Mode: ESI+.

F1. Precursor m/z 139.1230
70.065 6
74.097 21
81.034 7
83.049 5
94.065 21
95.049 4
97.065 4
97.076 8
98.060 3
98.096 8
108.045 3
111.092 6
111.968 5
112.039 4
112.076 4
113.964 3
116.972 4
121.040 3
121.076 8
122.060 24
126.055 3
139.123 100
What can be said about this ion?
Tentative composition C8H15N2+. It comes off at 199 s.

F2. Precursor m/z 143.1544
55.055 4 C4H7+ loss of C4H12N2
70.065 5 C4H8N+ loss of C4H11N
72.081 24 C4H10N+ loss of C4H9N
79.018 5
84.045 5
84.960 55
85.076 7 C4H9N2+ loss of C4H10
96.044 7
97.028 3
98.060 20
98.096 5 C6H12N+ loss of C2H7N
99.044 6
100.112 100 C6H14N+ loss of C2H5N
101.116 6
102.055 3
102.970 8
114.115 79
115.119 6
121.966 3
125.023 8
126.055 8
143.154 15 C8H19N2+ (precursor)
Best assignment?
Ion C8H19N2+, likely [M+H]+ of C8H18N2; structure open. It comes off at 202 s.

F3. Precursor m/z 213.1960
72.081 21 C4H10N+
73.040 84 C2H5N2O+
80.050 100 C5H6N+
83.086 26 C6H11+
85.065 26 C5H9O+
88.076 31 C4H10NO+
95.085 35 C7H11+
96.081 21 C6H10N+
97.065 21 C6H9O+
97.101 20 C7H13+
100.112 46 C6H14N+
107.086 22 C8H11+
109.101 33 C8H13+
121.101 23 C9H13+ loss of C3H12N2O
123.080 22
126.128 25 C8H16N+ loss of C4H9NO
137.096 59
141.139 26 C8H17N2+ loss of C4H8O
149.133 36 C11H17+ loss of CH8N2O
177.128 27
195.138 30
213.196 91 C12H25N2O+ (precursor)
What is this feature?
Ion C12H25N2O+, likely [M+H]+ of C12H24N2O; structure open. This scan alone may not settle the call. It comes off at 206 s.

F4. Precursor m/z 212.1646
67.055 55 C5H7+
73.040 67
81.070 59 C6H9+
88.076 76 C4H10NO+
93.070 50 C7H9+
95.086 48 C7H11+
96.081 71 C6H10N+
97.065 46 C6H9O+
98.096 45 C6H12N+
100.112 44 C6H14N+
107.086 56 C8H11+
109.101 55 C8H13+
111.044 65 C6H7O2+
121.101 52 C9H13+ loss of C3H9NO2
126.128 70 C8H16N+ loss of C4H6O2
141.139 91
149.071 44
149.133 57 C11H17+ loss of CH5NO2
167.155 100
195.076 44
195.138 61 C12H19O2+ loss of NH3
212.164 77 C12H22NO2+ (precursor)
Annotation?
The ion is C12H22NO2+. It comes off at 203 s.

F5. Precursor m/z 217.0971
80.948 100
81.034 45 C5H5O+
82.945 31
83.085 14
90.977 43
90.979 12
94.065 22 C6H8N+
95.049 27 C6H7O+
101.060 13 C5H9O2+
111.044 28 C6H7O2+
136.075 13 C8H10NO+ loss of C4H3NO
144.081 15 C10H10N+ loss of C2H3NO2
155.070 38
172.075 27 C11H10NO+ loss of CH3NO
173.081 29
175.087 22 C10H11N2O+ loss of C2H2O
176.071 16 C10H10NO2+ loss of C2H3N
189.102 27 C11H13N2O+ loss of CO
190.086 26 C11H12NO2+ loss of HCN
199.087 20 C12H11N2O+ loss of H2O
200.070 17 C12H10NO2+ loss of NH3
217.097 78 C12H13N2O2+ (precursor)
Annotation?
The ion is C12H13N2O2+. It comes off at 207 s.

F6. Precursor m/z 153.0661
58.066 16
59.073 15
68.050 3
80.050 11 C5H6N+ loss of C2H3NO2
81.034 5 C5H5O+ loss of C2H4N2O
98.060 3
102.022 6
107.001 2
107.060 11 C6H7N2+ loss of CH2O2
108.044 100 C6H6NO+ loss of CH3NO
108.081 7
109.028 4 C6H5O2+ loss of CH4N2
109.048 4
110.060 5 C6H8NO+ loss of HNCO
112.006 3
125.071 45 C6H9N2O+ loss of CO
126.055 62 C6H8NO2+ loss of HCN
130.017 11
135.055 5 C7H7N2O+ loss of H2O
135.092 6
136.076 9
153.066 16 C7H9N2O2+ (precursor)
Which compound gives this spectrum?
Ion C7H9N2O2+, likely [M+H]+ of C7H8N2O2; structure open. It comes off at 191 s.

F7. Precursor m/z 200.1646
67.055 27 C5H7+
69.070 15 C5H9+
71.049 20 C4H7O+
74.097 17
81.070 100 C6H9+
85.065 46 C5H9O+
86.097 16
95.049 12 C6H7O+
95.086 87 C7H11+
97.065 13 C6H9O+
105.070 12 C8H9+ loss of C3H13NO2
107.086 18 C8H11+ loss of C3H11NO2
119.086 17 C9H11+ loss of C2H11NO2
121.101 14 C9H13+ loss of C2H9NO2
123.080 14 C8H11O+ loss of C3H11NO
123.117 16 C9H15+ loss of C2H7NO2
128.143 64
128.951 22
147.117 43 C11H15+ loss of 2 H2O + NH3
165.128 26 C11H17O+ loss of H2O + NH3
183.138 16 C11H19O2+ loss of NH3
184.133 14 C10H18NO2+ loss of CH4
What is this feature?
The ion is C11H22NO2+. This scan alone may not settle the call. It comes off at 197 s.

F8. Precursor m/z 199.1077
62.982 24
69.070 41 C5H9+
71.049 31 C4H7O+
72.081 23 C4H10N+
74.097 26 C4H12N+
81.070 31 C6H9+
93.070 21 C7H9+
95.086 48 C7H11+
97.065 34 C6H9O+
109.076 27 C6H9N2+ loss of C3H6O3
121.076 35 C7H9N2+ loss of C2H6O3
121.101 34
123.080 26 C8H11O+ loss of CH4N2O2
127.039 23 C6H7O3+ loss of C3H8N2
128.951 63
135.091 21 C8H11N2+ loss of CH2O2 + H2O
154.086 31 C8H12NO2+ loss of CH3NO
163.087 79 C9H11N2O+ loss of 2 H2O
170.084 37
170.178 21
181.097 65 C9H13N2O2+ loss of H2O
199.107 100 C9H15N2O3+ (precursor)
Which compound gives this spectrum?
Tentative composition C9H15N2O3+. It comes off at 185 s.
Structure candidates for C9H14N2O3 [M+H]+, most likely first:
2-Methyl-3-(2',3',4'-trihydroxybutyl)pyrazine, Cc1nccnc1CC(O)C(O)CO 0.16
Metharbital, CCC1(CC)C(=O)NC(=O)N(C)C1=O 0.06
none of these 0.78

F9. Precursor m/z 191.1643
57.070 16 C4H9+
59.050 100 C3H7O+
60.053 3
73.029 18 C3H5O2+
96.044 6
98.060 2
108.045 4
118.086 3
119.049 2
122.060 3
126.055 3
128.019 7
133.065 5
165.102 2
173.071 3
Annotation?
Ion C10H23O3+, likely [M+H]+ of C10H22O3; structure open. Class: Organooxygen compounds. This scan alone may not settle the call. It comes off at 204 s.
Structure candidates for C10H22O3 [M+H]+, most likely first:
1-(1-butoxypropan-2-yloxy)propan-2-ol, CCCCOCC(C)OCC(C)O 0.19
3-(3-butoxypropoxy)propan-1-ol, CCCCOCCCOCCCO (in silico) 0.04
2-(2-butoxypropoxy)propan-1-ol, CCCCOC(C)COC(C)CO 0.04
none of these 0.73

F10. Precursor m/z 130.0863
60.045 11 C2H6NO+ loss of C4H6O
67.055 12 C5H7+ loss of CH5NO2
69.070 10 C5H9+ loss of CH3NO2
72.045 8 C3H6NO+ loss of C3H6O
74.097 33 C4H12N+ loss of C2O2
83.049 12 C5H7O+ loss of CH5NO
84.045 21 C4H6NO+ loss of C2H6O
84.081 60 C5H10N+ loss of CH2O2
85.029 8 C4H5O2+ loss of C2H7N
85.065 9 C5H9O+ loss of CH3NO
86.060 10 C4H8NO+ loss of C2H4O
87.004 11
88.076 24 C4H10NO+ loss of C2H2O
88.112 13
88.953 56
95.049 16 C6H7O+ loss of H2O + NH3
97.008 12
102.091 11 C5H12NO+ loss of CO
106.963 10
112.076 49 C6H10NO+ loss of H2O
113.060 11 C6H9O2+ loss of NH3
130.086 100 C6H12NO2+ (precursor)
What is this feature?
Ion C6H12NO2+, likely [M+H]+ of C6H11NO2; structure open. It comes off at 201 s.

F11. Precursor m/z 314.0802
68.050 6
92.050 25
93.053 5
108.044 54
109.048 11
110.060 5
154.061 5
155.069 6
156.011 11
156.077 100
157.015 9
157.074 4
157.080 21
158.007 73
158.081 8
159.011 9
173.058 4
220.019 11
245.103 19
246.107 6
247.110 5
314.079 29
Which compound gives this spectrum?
Fragments with one fitting formula: 156.077 C6H10N3O2+, 108.044 C6H6NO+, 92.050 C6H6N+, 68.050 C4H6N+. It comes off at 192 s.

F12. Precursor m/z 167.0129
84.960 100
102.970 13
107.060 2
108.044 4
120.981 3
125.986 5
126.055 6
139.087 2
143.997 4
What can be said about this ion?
Reads as calcium adduct ion (CaC5H7N2O2+). It comes off at 200 s.

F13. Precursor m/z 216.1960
55.055 15 C4H7+
69.070 17 C5H9+
80.948 100
81.034 95 C5H5O+
81.070 17 C6H9+
83.086 35 C6H11+
90.977 16
94.065 19
95.086 16 C7H11+
97.101 27 C7H13+
107.086 17 C8H11+
111.044 22
121.101 21 C9H13+ loss of C3H13NO2
155.070 35
163.148 37 C12H19+ loss of 2 H2O + NH3
172.076 15
173.081 32
175.087 21
181.159 17 C12H21O+ loss of H2O + NH3
188.070 17
189.102 17
199.087 29
Best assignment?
Ion C12H26NO2+, likely [M+NH4]+ of C12H22O2; structure open. It comes off at 204 s.

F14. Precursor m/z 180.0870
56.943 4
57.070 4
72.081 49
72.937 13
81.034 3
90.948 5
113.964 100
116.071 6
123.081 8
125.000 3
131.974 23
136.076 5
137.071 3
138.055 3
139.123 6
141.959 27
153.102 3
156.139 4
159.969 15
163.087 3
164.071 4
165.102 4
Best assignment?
Tentative composition C6H14NO5+. Some main peaks are unassigned, so the spectrum may be mixed. It comes off at 195 s.

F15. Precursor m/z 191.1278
51.000 3
55.055 4
57.070 4 C4H9+
58.066 3
59.050 17 C3H7O+
73.029 100 C3H5O2+
74.032 3
96.044 8
98.060 4
105.070 4
108.044 7
109.883 3
112.099 3
128.019 13
133.065 3
146.016 4
150.054 3
162.077 5
173.071 4
174.112 3
What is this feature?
Ion C9H19O4+, likely [M+H]+ of C9H18O4; structure open. It comes off at 200 s.
Structure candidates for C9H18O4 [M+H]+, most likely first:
2-(2-butoxyethoxy)ethyl formate, CCCCOCCOCCOC=O 0.14
none of these 0.86

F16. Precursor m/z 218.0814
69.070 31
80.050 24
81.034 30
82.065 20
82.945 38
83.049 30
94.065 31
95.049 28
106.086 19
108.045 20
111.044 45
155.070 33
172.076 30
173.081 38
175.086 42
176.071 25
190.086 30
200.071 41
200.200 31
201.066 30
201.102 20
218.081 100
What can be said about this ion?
The ion is C12H12NO3+. It comes off at 197 s.

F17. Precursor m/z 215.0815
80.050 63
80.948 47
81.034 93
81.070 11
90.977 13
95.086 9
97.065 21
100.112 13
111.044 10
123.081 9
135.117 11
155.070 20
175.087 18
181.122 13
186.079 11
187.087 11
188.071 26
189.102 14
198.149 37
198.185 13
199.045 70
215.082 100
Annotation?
The ion is C12H11N2O2+. This scan alone may not settle the call. It comes off at 186 s.

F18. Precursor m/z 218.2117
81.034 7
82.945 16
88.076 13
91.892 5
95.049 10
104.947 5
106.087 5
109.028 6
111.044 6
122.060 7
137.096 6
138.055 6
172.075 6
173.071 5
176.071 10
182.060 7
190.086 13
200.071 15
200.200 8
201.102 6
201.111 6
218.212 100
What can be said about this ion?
The ion is C12H28NO2+. It comes off at 201 s.

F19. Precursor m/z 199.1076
62.982 37
69.070 25 C5H9+
71.049 20 C4H7O+
74.097 30 C4H12N+
81.070 26 C6H9+
95.086 20 C7H11+
98.060 26 C5H8NO+
99.044 26 C5H7O2+
105.070 19 C8H9+ loss of CH6N2O3
121.076 26 C7H9N2+ loss of C2H6O3
123.081 24 C8H11O+ loss of CH4N2O2
128.951 34
137.096 19
139.076 20 C8H11O2+ loss of CH4N2O
141.139 39
154.087 21 C8H12NO2+ loss of CH3NO
163.087 82 C9H11N2O+ loss of 2 H2O
165.067 19
170.084 45
170.178 97
181.097 49 C9H13N2O2+ loss of H2O
199.108 100 C9H15N2O3+ (precursor)
What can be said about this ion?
Tentative composition C9H15N2O3+. It comes off at 208 s.
Structure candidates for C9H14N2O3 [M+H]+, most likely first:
Metharbital, CCC1(CC)C(=O)NC(=O)N(C)C1=O 0.33
none of these 0.67

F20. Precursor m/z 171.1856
72.045 4
72.081 8 C4H10N+ loss of C6H13N
86.097 4
88.953 4
89.071 3
98.060 2
100.112 100 C6H14N+ loss of C4H9N
101.116 6
109.101 2
111.055 2
113.107 7 C6H13N2+ loss of C4H10
125.096 2
126.055 14
127.039 9
128.143 7 C8H18N+ loss of C2H5N
138.055 5
142.147 23
143.150 3
144.065 3
153.066 4
171.186 9 C10H23N2+ (precursor)
Identity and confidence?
Ion C10H23N2+, likely [M+H]+ of C10H22N2; structure open. It comes off at 206 s.

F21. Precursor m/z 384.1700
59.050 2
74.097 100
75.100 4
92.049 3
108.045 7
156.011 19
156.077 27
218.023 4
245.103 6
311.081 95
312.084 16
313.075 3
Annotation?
Fragments with one fitting formula: 156.077 C6H10N3O2+, 108.045 C6H6NO+, 74.097 C4H12N+. Candidate ion formulas, none certain: C16H26N5O4S+ (75% of fragment height). It comes off at 190 s.

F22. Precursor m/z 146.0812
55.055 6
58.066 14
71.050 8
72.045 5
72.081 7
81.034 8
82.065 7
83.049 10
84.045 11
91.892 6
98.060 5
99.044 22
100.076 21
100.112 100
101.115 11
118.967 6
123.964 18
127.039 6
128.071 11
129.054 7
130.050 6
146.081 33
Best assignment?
Tentative composition C6H12NO3+. It comes off at 200 s.

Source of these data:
Sample origin: Homo sapiens
Mass spectrometer: Q Exactive
Run details: material: human milk
MassIVE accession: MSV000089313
